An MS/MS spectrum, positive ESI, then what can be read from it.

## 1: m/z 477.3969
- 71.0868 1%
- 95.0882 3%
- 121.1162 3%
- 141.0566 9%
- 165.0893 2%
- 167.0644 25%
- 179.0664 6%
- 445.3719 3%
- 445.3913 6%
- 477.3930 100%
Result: Losses from the precursor: CH4O to 445.3719. Low-mass fragments fit 71.0868 C5H11+. No formula scored well. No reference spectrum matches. tR 5.5 min.

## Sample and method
Organism: Rattus norvegicus
Material: mammary gland fat pad
Method: QTOF positive mode
Title: Metabolomics Workbench ST000661 - GNPS - CHOICE clinical weight loss study
